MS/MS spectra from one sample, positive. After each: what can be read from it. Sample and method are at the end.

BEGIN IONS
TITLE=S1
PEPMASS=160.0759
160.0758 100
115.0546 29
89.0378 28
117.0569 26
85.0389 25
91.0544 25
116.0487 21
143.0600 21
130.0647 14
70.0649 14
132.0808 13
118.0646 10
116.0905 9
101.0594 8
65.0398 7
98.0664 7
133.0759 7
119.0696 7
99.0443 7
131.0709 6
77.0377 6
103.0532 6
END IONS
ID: Tentative composition C10H10NO+. (p = 0.87). Observed at 0.6 min.
Chance of each structure for C10H9NO [M+H]+: 1-methyl-2-quinolinone, Cn1c(=O)ccc2ccccc21, p=0.07 | 8-Hydroxyquinaldine, Cc1ccc2cccc(O)c2n1, p=0.04 | Echinopsine, Cn1ccc(=O)c2ccccc21, p=0.04 | something else, p=0.85
Peak formulas, by exact mass: 77.0377: C6H5+ (C4H5NO lost) | 89.0378: C7H5+ (C3H5NO lost) | 91.0544: C7H7+ (C3H3NO lost) | 115.0546: C9H7+ (CH3NO lost) | 116.0487: C8H6N+ (C2H4O lost) | 117.0569: C8H7N+• | 118.0646: C8H8N+ (C2H2O lost) | 130.0647: C9H8N+ (CH2O lost) | 132.0808: C9H10N+ (CO lost) | 160.0758: precursor

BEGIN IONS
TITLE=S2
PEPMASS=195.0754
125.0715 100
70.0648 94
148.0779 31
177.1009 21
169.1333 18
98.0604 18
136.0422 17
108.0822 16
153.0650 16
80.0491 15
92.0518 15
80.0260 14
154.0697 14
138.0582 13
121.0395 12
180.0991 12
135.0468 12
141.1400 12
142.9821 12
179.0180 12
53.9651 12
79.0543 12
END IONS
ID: Likely formula C9H10N2O3 ([M+H]+, ion C9H11N2O3+). (p = 0.77). Observed at 0.8 min.
Peak formulas, by exact mass: 70.0648: C4H8N+ | 79.0543: C6H7+ | 80.0260: C5H4O+• | 80.0491: C5H6N+ | 98.0604: C5H8NO+ (C4H3NO2 lost) | 121.0395: C6H5N2O+ (C3H6O2 lost) | 125.0715: C6H9N2O+ (C3H2O2 lost) | 153.0650: C7H9N2O2+ (C2H2O lost)

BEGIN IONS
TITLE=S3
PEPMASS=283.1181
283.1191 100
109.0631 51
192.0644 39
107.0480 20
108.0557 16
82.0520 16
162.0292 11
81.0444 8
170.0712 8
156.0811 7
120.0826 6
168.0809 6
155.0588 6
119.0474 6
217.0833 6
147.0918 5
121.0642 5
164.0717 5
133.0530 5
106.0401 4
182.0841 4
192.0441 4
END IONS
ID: Ranked ion formulas (unconfirmed): C15H15N4O2+, score 0.56. The first would be C15H14N4O2 as [M+H]+. Assuming C15H15N4O2+: fragment formulas: 170.0712 C10H8N3+, 168.0809 C12H10N+, 164.0717 C9H10NO2+, 162.0292 C7H4N3O2+, 156.0811 C11H10N+, 147.0918 C9H11N2+, 121.0642 C8H9O+, 108.0557 C5H6N3+, 106.0401 C5H4N3+, 81.0444 C4H5N2+. Observed at 0.6 min.

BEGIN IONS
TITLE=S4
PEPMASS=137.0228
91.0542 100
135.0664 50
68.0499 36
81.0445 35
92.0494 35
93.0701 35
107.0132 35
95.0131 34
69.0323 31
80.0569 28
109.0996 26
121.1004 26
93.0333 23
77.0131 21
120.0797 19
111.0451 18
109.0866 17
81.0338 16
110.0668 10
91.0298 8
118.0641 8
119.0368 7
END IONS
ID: Losses from the precursor: CH2O to 107.0132, C2H2O to 95.0131, CO2 to 93.0333. By mass alone: 95.0131 C5H3O2+, 81.0338 C5H5O+. Observed at 1.9 min.

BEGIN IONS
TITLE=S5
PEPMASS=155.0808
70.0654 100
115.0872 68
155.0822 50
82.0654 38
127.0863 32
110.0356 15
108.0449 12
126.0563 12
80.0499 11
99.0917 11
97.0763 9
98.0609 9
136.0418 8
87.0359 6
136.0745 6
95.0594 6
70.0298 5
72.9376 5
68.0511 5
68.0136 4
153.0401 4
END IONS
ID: Likely Cyclo-prolylglycine, O=C1NCC(=O)N2CCCC12 or a close isomer (C7H10N2O2, [M+H]+). Class: Carboxylic acids and derivatives. (p = 0.77). Observed at 0.7 min.
Chance of each structure: Cyclo-prolylglycine, O=C1NCC(=O)N2CCCC12 as [M+H]+, p=0.77 | Glycyl-L-proline, NCC(=O)N1CCCC1C(=O)O as [M+H-H2O]+, p=0.04 | 6,7,8,8a-tetrahydro-4H-pyrrolo[1,2-a]pyrazine-1,3-dione, O=C1CN2CCCC2C(=O)N1 as [M+H]+, p=0.03 | 3-prop-2-enylpiperazine-2,5-dione, C=CCC1NC(=O)CNC1=O as [M+H]+, p=0.03 | something else, p=0.13
Peak formulas, by exact mass: 68.0136: C3H2NO+ (C4H9NO lost) | 70.0298: C3H4NO+ (C4H7NO lost) | 70.0654: C4H8N+ (C3H3NO2 lost) | 80.0499: C5H6N+ (C2H5NO2 lost) | 82.0654: C5H8N+ (C2H3NO2 lost) | 97.0763: C5H9N2+ (C2H2O2 lost) | 98.0609: C5H8NO+ (C2H3NO lost) | 99.0917: C5H11N2+ (C2O2 lost) | 108.0449: C6H6NO+ (CH5NO lost) | 110.0356: C6H6O2+• | 127.0863: C6H11N2O+ (CO lost) | 155.0822: precursor

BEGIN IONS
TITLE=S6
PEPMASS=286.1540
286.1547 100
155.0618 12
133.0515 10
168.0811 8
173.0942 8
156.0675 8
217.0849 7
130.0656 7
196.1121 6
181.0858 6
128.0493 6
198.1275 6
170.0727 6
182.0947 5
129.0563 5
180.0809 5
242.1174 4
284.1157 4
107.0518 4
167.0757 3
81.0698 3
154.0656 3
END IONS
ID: Likely formula C16H19N3O2 ([M+H]+, ion C16H20N3O2+). (p = 0.72). Observed at 0.6 min.
Peak formulas, by exact mass: 81.0698: C6H9+ | 128.0493: C9H6N+ | 130.0656: C9H8N+ | 133.0515: C8H7NO+• | 154.0656: C11H8N+ | 156.0675: C10H8N2+• | 168.0811: C12H10N+ | 170.0727: C12H10O+• | 173.0942: C10H11N3+• | 180.0809: C13H10N+ | 181.0858: C8H11N3O2+• | 196.1121: C14H14N+ (C2H6N2O2 lost) | 198.1275: C14H16N+ (C2H4N2O2 lost) | 217.0849: C11H11N3O2+• | 242.1174: C15H16NO2+ (CH4N2 lost) | 286.1547: precursor

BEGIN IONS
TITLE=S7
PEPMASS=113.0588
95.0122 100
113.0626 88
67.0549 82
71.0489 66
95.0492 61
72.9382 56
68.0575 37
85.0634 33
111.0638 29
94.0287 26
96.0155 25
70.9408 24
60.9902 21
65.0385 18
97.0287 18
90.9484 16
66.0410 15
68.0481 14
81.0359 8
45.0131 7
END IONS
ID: Tentative composition C6H9O2+. Observed at 1.6 min.

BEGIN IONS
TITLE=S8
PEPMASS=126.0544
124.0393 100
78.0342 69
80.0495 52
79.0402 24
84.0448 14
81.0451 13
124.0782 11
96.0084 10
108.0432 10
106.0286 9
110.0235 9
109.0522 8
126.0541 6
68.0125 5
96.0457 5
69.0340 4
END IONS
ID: The ion is C6H8NO2+. May be an in-source fragment. Observed at 0.9 min.

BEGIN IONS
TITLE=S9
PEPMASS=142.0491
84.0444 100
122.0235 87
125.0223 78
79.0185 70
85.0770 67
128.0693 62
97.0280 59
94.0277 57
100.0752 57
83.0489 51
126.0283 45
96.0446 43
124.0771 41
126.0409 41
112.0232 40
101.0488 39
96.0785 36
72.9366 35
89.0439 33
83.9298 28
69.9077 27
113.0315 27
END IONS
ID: The ion is C6H8NO3+. Much of the strong signal is not assigned to this ion. Observed at 1.1 min.

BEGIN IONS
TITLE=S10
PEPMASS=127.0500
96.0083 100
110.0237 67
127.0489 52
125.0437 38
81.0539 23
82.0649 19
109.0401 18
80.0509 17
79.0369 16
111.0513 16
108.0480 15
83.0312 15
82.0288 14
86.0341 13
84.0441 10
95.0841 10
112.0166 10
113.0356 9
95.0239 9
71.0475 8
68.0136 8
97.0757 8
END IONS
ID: Likely formula C5H6N2O2 ([M+H]+, ion C5H7N2O2+). (p = 0.84). Observed at 0.8 min.
Peak formulas, by exact mass: 68.0136: C3H2NO+ (C2H5NO lost) | 82.0288: C4H4NO+ (CH3NO lost) | 84.0441: C4H6NO+ (HNCO lost) | 95.0239: C4H3N2O+ (CH4O lost) | 96.0083: C4H2NO2+ (CH5N lost) | 109.0401: C5H5N2O+ (H2O lost) | 110.0237: C5H4NO2+ (NH3 lost) | 113.0356: C4H5N2O2+ (CH2 lost) | 127.0489: precursor

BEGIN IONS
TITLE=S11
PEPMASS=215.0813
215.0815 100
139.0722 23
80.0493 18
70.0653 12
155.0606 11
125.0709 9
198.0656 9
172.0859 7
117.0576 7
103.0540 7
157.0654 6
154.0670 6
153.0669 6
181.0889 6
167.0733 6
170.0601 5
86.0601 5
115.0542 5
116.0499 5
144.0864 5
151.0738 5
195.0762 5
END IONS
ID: Losses from the precursor: HF to 195.0762, CH3NO to 170.0601, C2H4O2 to 155.0606. By mass alone: 116.0499 C8H6N+, 115.0542 C9H7+, 103.0540 C8H7+, 80.0493 C5H6N+. Observed at 0.6 min.

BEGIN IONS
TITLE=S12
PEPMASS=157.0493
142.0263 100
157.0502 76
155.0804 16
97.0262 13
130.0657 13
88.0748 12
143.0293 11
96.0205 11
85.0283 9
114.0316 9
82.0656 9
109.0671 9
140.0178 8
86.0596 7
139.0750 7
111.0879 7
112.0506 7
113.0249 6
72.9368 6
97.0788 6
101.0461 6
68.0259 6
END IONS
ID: Likely formula C7H8O4 ([M+H]+, ion C7H9O4+). (p = 0.72). Observed at 2.5 min.
Chance of each structure for C7H8O4 [M+H]+: 3,4-dimethoxyfuran-2-carbaldehyde, COc1coc(C=O)c1OC, p=0.08 | 2-(hydroxymethyl)-5-methoxy-4H-pyran-4-one, COc1coc(CO)cc1=O, p=0.05 | 4-hydroxy-3-methoxy-6-methylpyran-2-one, COc1c(O)cc(C)oc1=O, p=0.04 | 3-hydroxy-2-methoxy-6-methylpyran-4-one, COc1oc(C)cc(=O)c1O, p=0.04 | something else, p=0.79
Peak formulas, by exact mass: 85.0283: C4H5O2+ (C3H4O2 lost) | 96.0205: C5H4O2+• | 142.0263: C6H6O4+• | 157.0502: precursor

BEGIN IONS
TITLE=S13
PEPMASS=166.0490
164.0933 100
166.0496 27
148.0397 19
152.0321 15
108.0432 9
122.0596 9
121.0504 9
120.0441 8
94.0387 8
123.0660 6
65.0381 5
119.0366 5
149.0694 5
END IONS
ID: Likely formula C8H7NO3 ([M+H]+, ion C8H8NO3+). Much of the strong signal is not assigned to this ion. Observed at 0.7 min.

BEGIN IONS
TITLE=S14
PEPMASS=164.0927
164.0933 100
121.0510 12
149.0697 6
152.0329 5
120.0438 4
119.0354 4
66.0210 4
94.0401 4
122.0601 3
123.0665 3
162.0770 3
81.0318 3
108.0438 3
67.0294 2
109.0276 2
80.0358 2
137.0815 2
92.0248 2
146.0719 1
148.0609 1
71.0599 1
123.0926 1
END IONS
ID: Likely 6-dimethylaminopurine, CN(C)c1ncnc2nc[nH]c12 (C7H9N5, [M+H]+). (p = 0.79). Observed at 0.5 min.
Chance of each structure for C7H9N5 [M+H]+: 6-dimethylaminopurine, CN(C)c1ncnc2nc[nH]c12, p=0.79 | something else, p=0.21
Peak formulas, by exact mass: 66.0210: C3H2N2+• | 67.0294: C3H3N2+ (C4H7N3 lost) | 71.0599: C3H7N2+ (C4H3N3 lost) | 81.0318: C3H3N3+• | 92.0248: C4H2N3+ (C3H8N2 lost) | 94.0401: C4H4N3+ (C3H6N2 lost) | 108.0438: C4H4N4+• | 119.0354: C5H3N4+ (C2H7N lost) | 120.0438: C5H4N4+• | 121.0510: C5H5N4+ (C2H5N lost) | 123.0665: C5H7N4+ (C2H3N lost) | 137.0815: C6H9N4+ (HCN lost) | 148.0609: C6H6N5+ (CH4 lost) | 149.0697: C6H7N5+• | 164.0933: precursor

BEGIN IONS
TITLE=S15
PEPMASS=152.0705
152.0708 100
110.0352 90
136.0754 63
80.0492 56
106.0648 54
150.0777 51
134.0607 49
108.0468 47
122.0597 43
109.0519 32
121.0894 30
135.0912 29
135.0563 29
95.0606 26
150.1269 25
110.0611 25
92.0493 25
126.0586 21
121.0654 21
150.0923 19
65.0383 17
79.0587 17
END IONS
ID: Likely formula C8H9NO2 ([M+H]+, ion C8H10NO2+). Observed at 0.5 min.

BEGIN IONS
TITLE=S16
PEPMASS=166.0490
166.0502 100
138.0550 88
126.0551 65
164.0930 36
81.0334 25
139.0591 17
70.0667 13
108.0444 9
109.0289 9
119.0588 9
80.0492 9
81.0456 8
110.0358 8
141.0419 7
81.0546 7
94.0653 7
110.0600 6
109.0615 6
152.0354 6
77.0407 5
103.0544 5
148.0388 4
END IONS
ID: Likely formula C8H7NO3 ([M+H]+, ion C8H8NO3+). (p = 0.90). Observed at 1.0 min.
Chance of each structure for C8H7NO3 [M+H]+: 5-Pyridoxolactone, Cc1ncc2c(c1O)COC2=O, p=0.24 | 4-Pyridoxolactone, Cc1ncc2c(c1O)C(=O)OC2, p=0.21 | 7-hydroxy-4H-1,2-benzoxazin-3-one, O=C1Cc2ccc(O)cc2ON1, p=0.04 | something else, p=0.51
Peak formulas, by exact mass: 80.0492: C5H6N+ (C3H2O3 lost) | 81.0334: C5H5O+ (C3H3NO2 lost) | 94.0653: C6H8N+ (C2O3 lost) | 108.0444: C6H6NO+ (C2H2O2 lost) | 109.0289: C6H5O2+ (C2H3NO lost) | 110.0600: C6H8NO+ (C2O2 lost) | 138.0550: C7H8NO2+ (CO lost) | 148.0388: C8H6NO2+ (H2O lost) | 166.0502: precursor

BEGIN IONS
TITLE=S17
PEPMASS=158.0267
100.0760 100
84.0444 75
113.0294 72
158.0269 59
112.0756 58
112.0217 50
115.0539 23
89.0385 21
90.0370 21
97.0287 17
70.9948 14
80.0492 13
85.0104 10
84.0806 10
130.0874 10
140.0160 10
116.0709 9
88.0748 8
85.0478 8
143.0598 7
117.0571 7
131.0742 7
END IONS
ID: Likely formula C6H7NO2S ([M+H]+, ion C6H8NO2S+). (p = 0.93). Observed at 1.1 min.
Chance of each structure for C6H7NO2S [M+H]+: Cc1ncsc1CC(=O)O, p=0.42 | something else, p=0.58
Peak formulas, by exact mass: 70.9948: C3H3S+ (C3H5NO2 lost) | 80.0492: C5H6N+ (CH2O2S lost) | 84.0444: C4H6NO+ (C2H2OS lost) | 85.0104: C4H5S+ (C2H3NO2 lost) | 97.0287: C5H5O2+ (CH3NS lost) | 112.0217: C5H6NS+ (CH2O2 lost) | 140.0160: C6H6NOS+ (H2O lost) | 158.0269: precursor

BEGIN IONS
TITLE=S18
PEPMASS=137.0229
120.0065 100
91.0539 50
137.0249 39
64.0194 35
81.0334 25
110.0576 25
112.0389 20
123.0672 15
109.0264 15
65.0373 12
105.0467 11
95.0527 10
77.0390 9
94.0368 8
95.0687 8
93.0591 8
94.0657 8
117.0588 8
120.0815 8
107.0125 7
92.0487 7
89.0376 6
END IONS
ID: Tentative composition C7H5O3+. Much of the strong signal is not assigned to this ion. Observed at 1.1 min.

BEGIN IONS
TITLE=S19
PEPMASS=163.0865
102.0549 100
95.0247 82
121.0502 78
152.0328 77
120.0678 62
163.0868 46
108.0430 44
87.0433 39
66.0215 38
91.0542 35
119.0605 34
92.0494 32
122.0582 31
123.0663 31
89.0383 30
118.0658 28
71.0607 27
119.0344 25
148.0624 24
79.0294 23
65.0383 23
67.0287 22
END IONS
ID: Tentative composition C9H11N2O+. Observed at 0.9 min.

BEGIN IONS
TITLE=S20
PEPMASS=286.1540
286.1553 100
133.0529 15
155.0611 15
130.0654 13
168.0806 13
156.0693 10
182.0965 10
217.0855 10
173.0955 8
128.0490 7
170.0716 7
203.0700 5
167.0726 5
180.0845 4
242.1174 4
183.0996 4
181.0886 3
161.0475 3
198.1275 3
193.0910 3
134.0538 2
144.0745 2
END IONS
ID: Likely formula C16H19N3O2 ([M+H]+, ion C16H20N3O2+). (p = 0.74). Observed at 2.1 min.
Peak formulas, by exact mass: 128.0490: C9H6N+ | 130.0654: C9H8N+ | 133.0529: C8H7NO+• | 155.0611: C10H7N2+ | 161.0475: C9H7NO2+• | 167.0726: C12H9N+• | 168.0806: C12H10N+ | 170.0716: C10H8N3+ | 173.0955: C12H13O+ | 181.0886: C13H11N+• | 182.0965: C13H12N+ | 198.1275: C14H16N+ (C2H4N2O2 lost) | 203.0700: C10H9N3O2+• | 217.0855: C11H11N3O2+• | 242.1174: C15H16NO2+ (CH4N2 lost) | 286.1553: precursor

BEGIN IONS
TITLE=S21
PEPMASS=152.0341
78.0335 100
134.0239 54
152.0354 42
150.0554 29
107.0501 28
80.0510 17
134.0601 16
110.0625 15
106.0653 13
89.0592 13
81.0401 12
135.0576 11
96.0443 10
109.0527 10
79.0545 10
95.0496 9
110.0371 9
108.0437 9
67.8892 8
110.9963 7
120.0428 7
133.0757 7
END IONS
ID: Likely formula C7H5NO3 ([M+H]+, ion C7H6NO3+). (p = 0.82). Observed at 2.2 min.
Peak formulas, by exact mass: 78.0335: C5H4N+ (C2H2O3 lost) | 96.0443: C5H6NO+ (C2O2 lost) | 108.0437: C6H6NO+ (CO2 lost) | 134.0239: C7H4NO2+ (H2O lost) | 152.0354: precursor

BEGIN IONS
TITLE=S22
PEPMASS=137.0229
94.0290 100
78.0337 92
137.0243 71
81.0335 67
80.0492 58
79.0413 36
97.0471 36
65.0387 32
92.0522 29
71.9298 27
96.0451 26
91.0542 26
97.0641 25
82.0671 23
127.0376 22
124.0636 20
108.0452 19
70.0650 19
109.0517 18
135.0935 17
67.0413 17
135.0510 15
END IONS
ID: By mass alone: 70.0650 C4H8N+, 65.0387 C5H5+. Often a marker: 70.0650 (proline immonium); isomers are possible. Observed at 2.5 min.

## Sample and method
Species: Penicillium chrysogenum
Mass spectrometer: impact II
Preparation in this study: Fungal extracts analyzed on a Bruker Impact II QTOF mass spectrometer.
Study design: A set of extracts from Amazonian fungal strains (endophytes, soil and sediment fungi) analyzed by LC-MS on an Impact II instrument. Runs are different species, with no treatment groups.
Material: fungal extract
Project: Set of Amazonian fungal strains part 3
